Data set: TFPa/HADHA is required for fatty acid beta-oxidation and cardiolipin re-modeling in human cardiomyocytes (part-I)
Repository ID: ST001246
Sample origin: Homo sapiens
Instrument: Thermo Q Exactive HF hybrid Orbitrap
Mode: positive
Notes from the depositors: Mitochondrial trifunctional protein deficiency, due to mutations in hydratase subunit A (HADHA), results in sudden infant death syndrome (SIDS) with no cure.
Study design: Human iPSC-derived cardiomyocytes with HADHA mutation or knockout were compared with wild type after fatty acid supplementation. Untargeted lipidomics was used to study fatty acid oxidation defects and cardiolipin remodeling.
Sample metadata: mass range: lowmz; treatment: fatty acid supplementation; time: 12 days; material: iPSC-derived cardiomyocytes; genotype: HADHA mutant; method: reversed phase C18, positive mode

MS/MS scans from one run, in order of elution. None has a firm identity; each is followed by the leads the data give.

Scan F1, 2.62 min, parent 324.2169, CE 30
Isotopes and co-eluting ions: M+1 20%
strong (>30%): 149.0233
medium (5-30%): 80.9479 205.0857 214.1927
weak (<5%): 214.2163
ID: C18H30NO4+; most likely C18H26O4 as [M+NH4]+. No structure assigned. Class: Benzene and substituted derivatives.
Peaks: 149.0233: C8H5O3+
Possible structures for C18H26O4 [M+NH4]+ (probability): 1-O-butyl 2-O-hexyl benzene-1,2-dicarboxylate, CCCCCCOC(=O)c1ccccc1C(=O)OCCCC, p=0.12; other, p=0.88

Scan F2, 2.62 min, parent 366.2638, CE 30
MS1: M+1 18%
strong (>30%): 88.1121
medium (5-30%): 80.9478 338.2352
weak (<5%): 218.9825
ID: Ion formula probably C21H36NO4+. A better scan would help confirm this.
Peaks: 88.1121: C5H14N+

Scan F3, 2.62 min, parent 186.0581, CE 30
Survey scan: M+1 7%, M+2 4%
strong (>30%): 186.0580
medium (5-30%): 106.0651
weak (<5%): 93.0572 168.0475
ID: Ion formula probably C8H12NO2S+. The call may need more than this one scan.
Peaks: 186.0580: precursor; 168.0475: C8H10NOS+; 106.0651: C7H8N+; 93.0572: C6H7N+•

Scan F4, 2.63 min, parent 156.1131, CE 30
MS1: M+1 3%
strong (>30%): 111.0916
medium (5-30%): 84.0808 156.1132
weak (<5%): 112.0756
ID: C7H14N3O+; most likely C7H13N3O as [M+H]+. No structure assigned. Class: Carboxylic acids and derivatives.
Peaks: 156.1132: precursor; 112.0756: C6H10NO+; 111.0916: C6H11N2+; 84.0808: C5H10N+

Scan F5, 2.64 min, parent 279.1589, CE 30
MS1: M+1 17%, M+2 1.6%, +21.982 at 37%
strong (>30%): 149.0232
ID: C16H23O4+; most likely C16H22O4 as [M+H]+. No structure assigned. Class: Benzene and substituted derivatives.
Peaks: 149.0232: C8H5O3+
Possible structures for C16H22O4 [M+H]+ (probability): Dibutyl phthalate, CCCCOC(=O)c1ccccc1C(=O)OCCCC, p=0.44; Diisobutyl phthalate, CC(C)COC(=O)c1ccccc1C(=O)OCC(C)C, p=0.04; Octyl hydrogen phthalate, CCCCCCCCOC(=O)c1ccccc1C(=O)O, p=0.04; Butyl isobutyl phthalate, CCCCOC(=O)c1ccccc1C(=O)OCC(C)C, p=0.03; other, p=0.45

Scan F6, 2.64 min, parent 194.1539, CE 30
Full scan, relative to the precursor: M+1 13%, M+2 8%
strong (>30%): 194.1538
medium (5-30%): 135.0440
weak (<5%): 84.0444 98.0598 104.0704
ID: Ion formula probably C12H20NO+. The call may need more than this one scan.

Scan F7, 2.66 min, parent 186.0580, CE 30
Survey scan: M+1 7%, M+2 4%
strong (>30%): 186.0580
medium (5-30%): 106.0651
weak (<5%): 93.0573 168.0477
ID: Ion formula probably C8H12NO2S+. The call may need more than this one scan.
Peaks: 186.0580: precursor; 168.0477: C8H10NOS+; 106.0651: C7H8N+; 93.0573: C6H7N+•

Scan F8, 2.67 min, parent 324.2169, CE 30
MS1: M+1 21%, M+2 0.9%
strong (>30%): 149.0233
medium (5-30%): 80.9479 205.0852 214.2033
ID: C18H30NO4+; most likely C18H26O4 as [M+NH4]+. No structure assigned. Class: Benzene and substituted derivatives.
Peaks: 149.0233: C8H5O3+
Possible structures for C18H26O4 [M+NH4]+ (probability): 1-O-butyl 2-O-hexyl benzene-1,2-dicarboxylate, CCCCCCOC(=O)c1ccccc1C(=O)OCCCC, p=0.12; other, p=0.88

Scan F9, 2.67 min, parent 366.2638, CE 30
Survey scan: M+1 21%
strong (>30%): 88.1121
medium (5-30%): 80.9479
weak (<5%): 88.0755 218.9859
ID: Ion formula probably C21H36NO4+.
Peaks: 88.1121: C5H14N+; 88.0755: C4H10NO+

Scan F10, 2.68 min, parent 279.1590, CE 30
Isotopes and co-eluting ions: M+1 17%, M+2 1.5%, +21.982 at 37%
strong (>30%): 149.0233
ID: C16H23O4+; most likely C16H22O4 as [M+H]+. No structure assigned. Class: Benzene and substituted derivatives.
Peaks: 149.0233: C8H5O3+
Possible structures for C16H22O4 [M+H]+ (probability): Dibutyl phthalate, CCCCOC(=O)c1ccccc1C(=O)OCCCC, p=0.44; Octyl hydrogen phthalate, CCCCCCCCOC(=O)c1ccccc1C(=O)O, p=0.05; Diisobutyl phthalate, CC(C)COC(=O)c1ccccc1C(=O)OCC(C)C, p=0.04; other, p=0.47

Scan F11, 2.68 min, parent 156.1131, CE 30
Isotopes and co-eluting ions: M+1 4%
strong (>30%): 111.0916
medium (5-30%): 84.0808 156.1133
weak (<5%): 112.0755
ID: C7H14N3O+; most likely C7H13N3O as [M+H]+. No structure assigned. Class: Carboxylic acids and derivatives.
Peaks: 156.1133: precursor; 112.0755: C6H10NO+; 111.0916: C6H11N2+; 84.0808: C5H10N+

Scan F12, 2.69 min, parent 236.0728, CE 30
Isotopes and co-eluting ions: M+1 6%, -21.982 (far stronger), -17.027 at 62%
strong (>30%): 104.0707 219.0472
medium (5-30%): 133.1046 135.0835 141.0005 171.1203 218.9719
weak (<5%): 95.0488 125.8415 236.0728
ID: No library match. No confident formula. Losses from the precursor: NH3 to 219.0472. Fragments with one fitting formula: 104.0707 C4H10NO2+.

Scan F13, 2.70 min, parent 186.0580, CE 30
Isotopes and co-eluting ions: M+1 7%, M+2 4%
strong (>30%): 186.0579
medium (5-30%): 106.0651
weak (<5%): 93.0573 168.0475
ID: Ion formula probably C8H12NO2S+. The call may need more than this one scan.
Peaks: 186.0579: precursor; 168.0475: C8H10NOS+; 106.0651: C7H8N+; 93.0573: C6H7N+•

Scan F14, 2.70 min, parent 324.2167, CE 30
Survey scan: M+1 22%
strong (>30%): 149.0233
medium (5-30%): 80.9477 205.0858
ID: C18H30NO4+; most likely C18H26O4 as [M+NH4]+. No structure assigned. Class: Benzene and substituted derivatives.
Peaks: 149.0233: C8H5O3+
Possible structures for C18H26O4 [M+NH4]+ (probability): 1-O-butyl 2-O-hexyl benzene-1,2-dicarboxylate, CCCCCCOC(=O)c1ccccc1C(=O)OCCCC, p=0.12; other, p=0.88

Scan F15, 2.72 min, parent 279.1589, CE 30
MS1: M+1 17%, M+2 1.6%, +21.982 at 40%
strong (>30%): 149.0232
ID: C16H23O4+; most likely C16H22O4 as [M+H]+. No structure assigned. Class: Benzene and substituted derivatives.
Peaks: 149.0232: C8H5O3+
Possible structures for C16H22O4 [M+H]+ (probability): Dibutyl phthalate, CCCCOC(=O)c1ccccc1C(=O)OCCCC, p=0.44; Diisobutyl phthalate, CC(C)COC(=O)c1ccccc1C(=O)OCC(C)C, p=0.05; Octyl hydrogen phthalate, CCCCCCCCOC(=O)c1ccccc1C(=O)O, p=0.05; other, p=0.46

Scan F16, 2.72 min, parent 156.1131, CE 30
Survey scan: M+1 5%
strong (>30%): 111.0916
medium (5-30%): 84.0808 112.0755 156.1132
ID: C7H14N3O+; most likely C7H13N3O as [M+H]+. No structure assigned. Class: Carboxylic acids and derivatives.
Peaks: 156.1132: precursor; 112.0755: C6H10NO+; 111.0916: C6H11N2+; 84.0808: C5H10N+

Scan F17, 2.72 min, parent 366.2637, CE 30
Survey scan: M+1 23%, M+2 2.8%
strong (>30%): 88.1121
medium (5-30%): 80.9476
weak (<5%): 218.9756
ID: Ion formula probably C21H36NO4+. A better scan would help confirm this.
Peaks: 88.1121: C5H14N+

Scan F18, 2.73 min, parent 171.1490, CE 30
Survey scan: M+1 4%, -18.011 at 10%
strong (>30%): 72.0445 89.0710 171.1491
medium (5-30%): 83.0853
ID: C9H19N2O+; most likely C9H18N2O as [M+H]+. No structure assigned.
Peaks: 171.1491: precursor; 89.0710: C3H9N2O+; 83.0853: C6H11+; 72.0445: C3H6NO+
Possible structures for C9H18N2O [M+H]+ (probability): 3-Cyclohexyl-1,1-dimethylurea, CN(C)C(=O)NC1CCCCC1, p=0.23; other, p=0.77

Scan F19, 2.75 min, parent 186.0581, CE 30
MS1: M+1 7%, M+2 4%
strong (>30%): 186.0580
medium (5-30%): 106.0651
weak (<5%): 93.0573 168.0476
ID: Ion formula probably C8H12NO2S+. The call may need more than this one scan.
Peaks: 186.0580: precursor; 168.0476: C8H10NOS+; 106.0651: C7H8N+; 93.0573: C6H7N+•

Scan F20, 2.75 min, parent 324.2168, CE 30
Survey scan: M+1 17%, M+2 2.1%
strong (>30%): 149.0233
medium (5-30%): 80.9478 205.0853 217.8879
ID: C18H30NO4+; most likely C18H26O4 as [M+NH4]+. No structure assigned. Class: Benzene and substituted derivatives.
Peaks: 149.0233: C8H5O3+
Possible structures for C18H26O4 [M+NH4]+ (probability): 1-O-butyl 2-O-hexyl benzene-1,2-dicarboxylate, CCCCCCOC(=O)c1ccccc1C(=O)OCCCC, p=0.12; other, p=0.88

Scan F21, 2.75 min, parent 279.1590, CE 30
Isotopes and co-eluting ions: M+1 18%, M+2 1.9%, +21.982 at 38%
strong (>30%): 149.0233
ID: [M+H]+ of C16H22O4; a weak lead is Dibutyl phthalate, CCCCOC(=O)c1ccccc1C(=O)OCCCC or something close to it. Class: Benzene and substituted derivatives.
Peaks: 149.0233: C8H5O3+
Possible structures for C16H22O4 [M+H]+ (probability): Dibutyl phthalate, CCCCOC(=O)c1ccccc1C(=O)OCCCC, p=0.44; Diisobutyl phthalate, CC(C)COC(=O)c1ccccc1C(=O)OCC(C)C, p=0.05; Octyl hydrogen phthalate, CCCCCCCCOC(=O)c1ccccc1C(=O)O, p=0.04; Butyl isobutyl phthalate, CCCCOC(=O)c1ccccc1C(=O)OCC(C)C, p=0.04; other, p=0.43

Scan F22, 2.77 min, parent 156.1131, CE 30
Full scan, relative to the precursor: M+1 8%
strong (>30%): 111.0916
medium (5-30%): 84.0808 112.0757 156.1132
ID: C7H14N3O+; most likely C7H13N3O as [M+H]+. No structure assigned. Class: Carboxylic acids and derivatives.
Peaks: 156.1132: precursor; 112.0757: C6H10NO+; 111.0916: C6H11N2+; 84.0808: C5H10N+

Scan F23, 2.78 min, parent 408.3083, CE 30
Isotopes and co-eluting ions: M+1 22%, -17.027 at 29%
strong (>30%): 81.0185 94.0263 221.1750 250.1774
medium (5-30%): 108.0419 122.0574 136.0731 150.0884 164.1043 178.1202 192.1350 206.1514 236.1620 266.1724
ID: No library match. Formula candidates: C22H43NNaO4+ (score 0.08, explains 93%).

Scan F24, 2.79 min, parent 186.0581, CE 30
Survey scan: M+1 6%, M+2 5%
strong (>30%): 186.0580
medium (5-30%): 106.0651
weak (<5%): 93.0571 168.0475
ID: Ion formula probably C8H12NO2S+. The call may need more than this one scan.
Peaks: 186.0580: precursor; 168.0475: C8H10NOS+; 106.0651: C7H8N+; 93.0571: C6H7N+•

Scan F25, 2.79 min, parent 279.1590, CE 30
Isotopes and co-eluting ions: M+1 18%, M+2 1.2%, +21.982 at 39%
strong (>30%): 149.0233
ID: C16H23O4+; most likely C16H22O4 as [M+H]+. No structure assigned. Class: Benzene and substituted derivatives.
Peaks: 149.0233: C8H5O3+
Possible structures for C16H22O4 [M+H]+ (probability): Dibutyl phthalate, CCCCOC(=O)c1ccccc1C(=O)OCCCC, p=0.44; Diisobutyl phthalate, CC(C)COC(=O)c1ccccc1C(=O)OCC(C)C, p=0.09; Octyl hydrogen phthalate, CCCCCCCCOC(=O)c1ccccc1C(=O)O, p=0.06; other, p=0.41

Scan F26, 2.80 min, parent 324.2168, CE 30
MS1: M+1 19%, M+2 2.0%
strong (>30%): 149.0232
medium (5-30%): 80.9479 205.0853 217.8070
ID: C18H30NO4+; most likely C18H26O4 as [M+NH4]+. No structure assigned. Class: Benzene and substituted derivatives.
Peaks: 149.0232: C8H5O3+
Possible structures for C18H26O4 [M+NH4]+ (probability): 1-O-butyl 2-O-hexyl benzene-1,2-dicarboxylate, CCCCCCOC(=O)c1ccccc1C(=O)OCCCC, p=0.12; other, p=0.88

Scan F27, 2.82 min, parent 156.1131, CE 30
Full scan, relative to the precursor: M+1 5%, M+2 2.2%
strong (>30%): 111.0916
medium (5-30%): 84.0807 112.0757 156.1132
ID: C7H14N3O+; most likely C7H13N3O as [M+H]+. No structure assigned. Class: Carboxylic acids and derivatives.
Peaks: 156.1132: precursor; 112.0757: C6H10NO+; 111.0916: C6H11N2+; 84.0807: C5H10N+

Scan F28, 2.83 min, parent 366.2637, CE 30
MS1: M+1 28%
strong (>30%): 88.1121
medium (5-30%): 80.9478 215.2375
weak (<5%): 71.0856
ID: Ion formula probably C21H36NO4+.
Peaks: 215.2375: C14H31O+; 88.1121: C5H14N+; 71.0856: C5H11+

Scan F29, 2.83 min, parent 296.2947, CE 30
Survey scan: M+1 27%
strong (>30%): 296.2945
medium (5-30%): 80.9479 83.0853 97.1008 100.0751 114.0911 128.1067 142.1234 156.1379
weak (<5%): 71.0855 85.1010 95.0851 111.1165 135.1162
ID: Ion formula probably C19H38NO+.
Peaks: 296.2945: precursor; 156.1379: C9H18NO+; 142.1234: C8H16NO+; 135.1162: C10H15+; 128.1067: C7H14NO+; 114.0911: C6H12NO+; 111.1165: C8H15+; 100.0751: C5H10NO+; 97.1008: C7H13+; 95.0851: C7H11+; 85.1010: C6H13+; 83.0853: C6H11+; 71.0855: C5H11+
Possible structures for C19H37NO [M+H]+ (probability): N-propylhexadec-9-enamide, CCCCCCC=CCCCCCCCC(=O)NCCC, p=0.22; amylamine-C14:1, CCCCC=CCCCCCCCC(=O)NCCCCC, p=0.06; other, p=0.72
